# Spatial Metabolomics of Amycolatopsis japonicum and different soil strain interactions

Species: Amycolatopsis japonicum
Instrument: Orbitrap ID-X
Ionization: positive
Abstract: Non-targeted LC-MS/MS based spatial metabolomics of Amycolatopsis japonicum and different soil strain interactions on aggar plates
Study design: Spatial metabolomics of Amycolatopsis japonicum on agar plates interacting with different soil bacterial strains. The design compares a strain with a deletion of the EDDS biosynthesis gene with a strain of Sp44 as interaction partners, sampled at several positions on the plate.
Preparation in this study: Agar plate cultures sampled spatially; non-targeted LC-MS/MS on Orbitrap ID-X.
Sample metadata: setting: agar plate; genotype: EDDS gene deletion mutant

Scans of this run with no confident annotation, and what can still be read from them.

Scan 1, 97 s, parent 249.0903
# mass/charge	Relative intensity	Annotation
84.0441	10	C4H6NO+
86.0598	71	C4H8NO+
94.0285	11	C5H4NO+
102.0369	100	C4H8NS+
118.0320	76	C4H8NOS+
120.0806	26	C8H10N+
130.0497	13	C5H8NO3+
144.0476	47	C6H10NOS+
162.0219	19	C5H8NO3S+
203.0816	21
Result: [M+H]+ of C9H16N2O4S; best candidate, uncertain: 2-acetamido-3-(2-acetamidoethylsulfanyl)propanoic acid, CC(=O)NCCSCC(NC(C)=O)C(=O)O. Class: Carboxylic acids and derivatives. (p = 0.53).
Chance of each structure for C9H16N2O4S [M+H]+: 2-acetamido-3-(2-acetamidoethylsulfanyl)propanoic acid, CC(=O)NCCSCC(NC(C)=O)C(=O)O: 0.53; other: 0.47

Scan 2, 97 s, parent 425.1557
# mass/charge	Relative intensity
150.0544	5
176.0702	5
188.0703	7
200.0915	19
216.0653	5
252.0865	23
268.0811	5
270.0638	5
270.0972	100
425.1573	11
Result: Formula candidates: C19H25N2O9+ (score 0.71, explains 90%). The first would be C19H24N2O9 as [M+H]+. If C19H25N2O9+: fragments: 270.0972 C12H16NO6+, 268.0811 C12H14NO6+, 252.0865 C12H14NO5+, 216.0653 C12H10NO3+, 200.0915 C9H14NO4+, 188.0703 C11H10NO2+, 176.0702 C10H10NO2+, 150.0544 C8H8NO2+. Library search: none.

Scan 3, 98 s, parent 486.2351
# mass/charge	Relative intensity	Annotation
134.0962	46	C9H12N+
165.1021	100	C9H13N2O+
194.1287	9	C10H16N3O+
206.1288	7	C11H16N3O+
238.1189	18	C11H16N3O3+
250.1182	4	C12H16N3O3+
278.1501	3
325.1489	3
442.2453	3
486.2332	5	precursor
Result: C24H32N5O6+; most likely C24H31N5O6 as [M+H]+. No structure assigned. Class: Carboxylic acids and derivatives. (p = 0.74)

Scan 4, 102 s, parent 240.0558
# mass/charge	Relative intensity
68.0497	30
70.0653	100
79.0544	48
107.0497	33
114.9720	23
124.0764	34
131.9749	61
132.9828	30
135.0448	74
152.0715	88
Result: Reads as iron adduct ion (FeC9H16N2O2+). (p = 0.89)

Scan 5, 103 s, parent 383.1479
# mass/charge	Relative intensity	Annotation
84.0441	44	C4H6NO+
104.0526	49	C4H10NS+
114.0549	21	C5H8NO2+
130.0499	73	C5H8NO3+
133.0318	36	C5H9O2S+
150.0584	34	C5H12NO2S+
152.0707	37	C8H10NO2+
216.0873	100
234.0980	32
262.0752	21
Result: C14H27N2O8S+; most likely C14H26N2O8S as [M+H]+. No structure assigned. Class: Carboxylic acids and derivatives. (p = 0.99).
Chance of each structure for C14H26N2O8S [M+H]+: CSCCC(NC(=O)CCC(NCC(O)C(O)CO)C(=O)O)C(=O)O (in silico): 0.19; other: 0.81

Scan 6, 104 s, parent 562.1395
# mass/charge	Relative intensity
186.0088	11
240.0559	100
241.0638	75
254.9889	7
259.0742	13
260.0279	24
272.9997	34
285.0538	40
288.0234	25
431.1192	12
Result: No confident formula. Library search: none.

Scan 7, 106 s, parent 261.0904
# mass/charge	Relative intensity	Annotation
56.0497	28	C3H6N+
70.0653	30	C4H8N+
84.0810	100	C5H10N+
86.0603	28	C4H8NO+
107.0496	15	C7H7O+
120.0813	69	C8H10N+
126.0919	36	C7H12NO+
134.0972	16	C9H12N+
136.0765	20	C8H10NO+
167.0826	19
Result: Ion formula probably C10H17N2O4S+. (p = 0.78)

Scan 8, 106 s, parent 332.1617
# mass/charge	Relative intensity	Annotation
72.0805	5	C4H10N+
84.0806	10	C5H10N+
86.0960	3
100.0214	3
104.0705	3
126.0911	11	C7H12NO+
130.0497	3
134.0962	100	C9H12N+
233.1136	2
283.1084	3
Result: Ion formula probably C17H22N3O4+. (p = 0.78)

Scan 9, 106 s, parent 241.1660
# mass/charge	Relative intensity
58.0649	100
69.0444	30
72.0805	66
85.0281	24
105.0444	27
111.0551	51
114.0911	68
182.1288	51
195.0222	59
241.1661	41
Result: Fragments with one fitting formula: 114.0911 C6H12NO+, 111.0551 C5H7N2O+, 105.0444 C6H5N2+, 72.0805 C4H10N+, 69.0444 C3H5N2+, 58.0649 C3H8N+. Formula candidates: C11H21N4O2+ (score 0.29, explains 86%). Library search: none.

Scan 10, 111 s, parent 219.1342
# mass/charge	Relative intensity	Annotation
60.0443	100	C2H6NO+
69.0697	9	C5H9+
86.0962	94	C5H12N+
87.0550	4	C3H7N2O+
128.1071	3
132.1018	17	C6H14NO2+
172.0995	11
173.1287	10	C8H17N2O2+
183.0918	18
201.1021	33
Result: [M+H]+ of C9H18N2O4; a weak lead is Serylleucine, CC(C)CC(NC(=O)C(N)CO)C(=O)O or something close to it. Class: Carboxylic acids and derivatives. (p = 0.62).
Chance of each structure for C9H18N2O4 [M+H]+: Serylleucine, CC(C)CC(NC(=O)C(N)CO)C(=O)O: 0.62; Ser-Ile, CCC(C)C(NC(=O)C(N)CO)C(=O)O: 0.05; other: 0.33

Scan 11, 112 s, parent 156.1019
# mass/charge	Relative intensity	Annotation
55.0540	29	C4H7+
67.0540	27	C5H7+
70.0648	29	C4H8N+
71.0682	25
72.9369	100
73.9373	35
82.0649	43	C5H8N+
90.9474	52
93.0696	58	C7H9+
110.0963	41	C7H12N+
Result: C8H14NO2+; most likely C8H13NO2 as [M+H]+. No structure assigned. (p = 0.73)

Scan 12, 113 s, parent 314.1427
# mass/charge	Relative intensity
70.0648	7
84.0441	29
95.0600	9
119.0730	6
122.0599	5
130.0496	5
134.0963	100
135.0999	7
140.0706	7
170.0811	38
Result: Ion formula probably C14H21N2O6+. What was isolated is the M+1 isotope of that ion. (p = 0.54)

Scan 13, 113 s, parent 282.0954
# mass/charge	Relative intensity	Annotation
70.0651	5	C4H8N+
72.0806	100	C4H10N+
73.0839	38
84.0806	9	C5H10N+
114.0913	5	C6H12NO+
134.0964	34	C9H12N+
136.0618	8
136.0751	6	C8H10NO+
137.0794	7
282.0960	8	precursor
Result: C11H17NNaO6+; most likely C11H17NO6 as [M+Na]+. No structure assigned. Class: Carboxylic acids and derivatives. Another ion of the same compound would help confirm this. (p = 0.74)

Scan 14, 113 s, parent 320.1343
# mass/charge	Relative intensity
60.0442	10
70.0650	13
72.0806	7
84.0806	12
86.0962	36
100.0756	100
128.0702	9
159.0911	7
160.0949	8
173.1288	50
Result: Fragments with one fitting formula: 159.0911 C10H11N2+, 128.0702 C6H10NO2+, 100.0756 C5H10NO+, 86.0962 C5H12N+, 84.0806 C5H10N+, 72.0806 C4H10N+, 70.0650 C4H8N+, 60.0442 C2H6NO+. Possible markers: 86.0962 (leucine or isoleucine immonium). No confident formula. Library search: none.

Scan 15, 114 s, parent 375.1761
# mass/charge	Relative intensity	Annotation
70.0649	18	C4H8N+
84.0806	21	C5H10N+
86.0962	36	C5H12N+
100.0755	100	C5H10NO+
101.0710	14	C4H9N2O+
128.0706	42	C6H10NO2+
134.0963	19	C9H12N+
181.1339	25	C10H17N2O+
188.0917	16	C8H14NO4+
223.1453	14
Result: Ion formula probably C16H27N2O8+. (p = 0.76)

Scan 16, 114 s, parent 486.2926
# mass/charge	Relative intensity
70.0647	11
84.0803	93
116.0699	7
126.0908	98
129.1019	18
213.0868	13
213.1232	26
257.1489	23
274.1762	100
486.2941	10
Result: Fragments with one fitting formula: 129.1019 C6H13N2O+, 126.0908 C7H12NO+, 116.0699 C5H10NO2+, 84.0803 C5H10N+, 70.0647 C4H8N+. Possible markers: 84.0803 (lysine or pipecolate immonium). Formula candidates: C22H40N5O7+ (score 0.12, explains 98%). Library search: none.

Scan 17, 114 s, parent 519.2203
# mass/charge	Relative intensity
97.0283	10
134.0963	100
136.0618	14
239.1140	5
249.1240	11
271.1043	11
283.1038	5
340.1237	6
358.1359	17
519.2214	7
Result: Fragments with one fitting formula: 136.0618 C5H6N5+, 134.0963 C9H12N+, 97.0283 C5H5O2+. Formula candidates: C23H31N6O8+ (score 0.09, explains 84%). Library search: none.

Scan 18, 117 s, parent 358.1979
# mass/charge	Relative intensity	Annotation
70.0649	7	C4H8N+
72.0807	4
84.0442	7	C4H6NO+
84.0806	70	C5H10N+
86.0963	3
126.0912	100	C7H12NO+
130.0499	3
134.0963	15	C9H12N+
146.0811	4
213.1238	11	C10H17N2O3+
Result: C16H28N3O6+; most likely C16H27N3O6 as [M+H]+. No structure assigned. Class: Carboxylic acids and derivatives. (p = 0.71)

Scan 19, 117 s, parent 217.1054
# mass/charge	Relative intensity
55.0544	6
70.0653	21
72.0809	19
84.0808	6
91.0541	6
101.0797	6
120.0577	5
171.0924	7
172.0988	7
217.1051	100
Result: Fragments with one fitting formula: 91.0541 C7H7+, 84.0808 C5H10N+, 72.0809 C4H10N+, 70.0653 C4H8N+, 55.0544 C4H7+. Possible markers: 91.0541 (benzyl or tropylium), 84.0808 (lysine or pipecolate immonium), 70.0653 (proline immonium). No confident formula. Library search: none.

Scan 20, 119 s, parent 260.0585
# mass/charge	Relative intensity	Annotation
61.0105	84	C2H5S+
70.0649	44	C4H8N+
84.0442	28	C4H6NO+
84.0806	59	C5H10N+
86.0962	85
94.0650	35	C6H8N+
128.0706	43	C6H10NO2+
166.0500	90	C8H8NO3+
168.0658	35	C8H10NO3+
214.1441	100
Result: C10H14NO5S+; most likely C10H13NO5S as [M+H]+. No structure assigned. Class: Carboxylic acids and derivatives. This scan alone may not settle the call. (p = 0.77)

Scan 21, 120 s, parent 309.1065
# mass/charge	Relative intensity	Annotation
84.0806	16	C5H10N+
134.0965	29	C9H12N+
136.0759	53	C8H10NO+
138.0526	52
180.0659	75	C9H10NO3+
212.0534	100
217.0978	17
219.1131	32	C12H15N2O2+
263.1033	61
309.1078	34	precursor
Result: Ion formula probably C14H17N2O6+. (p = 0.59)

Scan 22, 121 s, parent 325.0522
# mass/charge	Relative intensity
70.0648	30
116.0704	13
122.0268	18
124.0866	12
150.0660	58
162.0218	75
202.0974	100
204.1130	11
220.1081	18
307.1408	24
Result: Composition C10H17N2O6S2+; not identified further. This scan alone may not settle the call.

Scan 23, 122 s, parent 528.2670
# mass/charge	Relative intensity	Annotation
72.0804	12	C4H10N+
116.0704	13	C5H10NO2+
185.0919	10	C8H13N2O3+
196.0605	3
213.0866	6	C9H13N2O4+
213.1234	100	C10H17N2O3+
298.1020	3
298.1388	2
328.1502	11	C14H22N3O6+
417.9784	2
Result: C23H38N5O9+; most likely C23H37N5O9 as [M+H]+. No structure assigned. Class: Polypeptides. (p = 0.86)

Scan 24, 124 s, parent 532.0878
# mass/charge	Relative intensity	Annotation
97.0281	5	C5H5O2+
119.0102	38	C5H4NaO2+
120.9659	100
136.0620	10	C5H6N5+
158.0436	10
216.9892	5
234.9980	67
320.0793	60
397.0314	6
532.0883	11	precursor
Result: C16H24N5NaO10PS+; most likely C16H24N5O10PS as [M+Na]+. No structure assigned. Another ion of the same compound would help confirm this. (p = 0.78)

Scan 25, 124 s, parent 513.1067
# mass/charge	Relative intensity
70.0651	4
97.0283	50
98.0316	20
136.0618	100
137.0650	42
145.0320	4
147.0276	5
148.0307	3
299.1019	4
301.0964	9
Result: Fragments with one fitting formula: 136.0618 C5H6N5+, 97.0283 C5H5O2+. Possible markers: 136.0618 (protonated adenine). No confident formula. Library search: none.

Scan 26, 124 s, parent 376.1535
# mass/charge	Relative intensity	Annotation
70.0649	91	C4H8N+
72.0805	17	C4H10N+
84.0441	20	C4H6NO+
102.0911	100	C5H12NO+
104.0526	8	C4H10NS+
123.1166	15	C9H15+
130.0494	11	C5H8NO3+
133.0317	14	C5H9O2S+
150.0582	33	C5H12NO2S+
279.1013	13	C10H19N2O5S+
Result: C15H26N3O6S+; most likely C15H25N3O6S as [M+H]+. No structure assigned. This scan alone may not settle the call. (p = 0.76).
Chance of each structure for C15H25N3O6S [M+H]+: CSCCC(NC(=O)CCC(NC(=O)C1CCCN1)C(=O)O)C(=O)O (in silico): 0.15; other: 0.85

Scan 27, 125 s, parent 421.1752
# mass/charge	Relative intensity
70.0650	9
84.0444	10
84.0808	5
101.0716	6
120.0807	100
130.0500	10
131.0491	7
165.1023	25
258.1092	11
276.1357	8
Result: Fragments with one fitting formula: 165.1023 C9H13N2O+, 130.0500 C5H8NO3+, 120.0807 C8H10N+, 84.0808 C5H10N+, 84.0444 C4H6NO+, 70.0650 C4H8N+. Possible markers: 120.0807 (phenylalanine immonium). Formula candidates: C16H29N4O7S+ (score 0.08, explains 73%). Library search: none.

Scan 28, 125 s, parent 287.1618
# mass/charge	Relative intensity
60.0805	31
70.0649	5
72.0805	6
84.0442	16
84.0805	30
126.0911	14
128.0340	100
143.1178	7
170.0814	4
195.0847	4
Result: Fragments with one fitting formula: 143.1178 C7H15N2O+, 128.0340 C5H6NO3+, 126.0911 C7H12NO+, 84.0805 C5H10N+, 84.0442 C4H6NO+, 72.0805 C4H10N+, 60.0805 C3H10N+. Possible markers: 84.0805 (lysine or pipecolate immonium), 84.0442 (glutamate or glutamine fragment). No confident formula. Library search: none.

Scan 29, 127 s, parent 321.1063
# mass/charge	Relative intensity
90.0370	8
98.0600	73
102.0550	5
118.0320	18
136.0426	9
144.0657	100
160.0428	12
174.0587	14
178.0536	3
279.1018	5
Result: Fragments with one fitting formula: 144.0657 C6H10NO3+, 102.0550 C4H8NO2+, 98.0600 C5H8NO+. No confident formula. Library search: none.

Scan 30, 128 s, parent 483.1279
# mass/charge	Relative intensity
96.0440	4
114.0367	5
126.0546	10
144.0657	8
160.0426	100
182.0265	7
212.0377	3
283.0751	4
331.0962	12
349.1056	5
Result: Fragments with one fitting formula: 144.0657 C6H10NO3+, 126.0546 C6H8NO2+. Formula candidates: C17H27N2O12S+ (score 0.15, explains 91%). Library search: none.
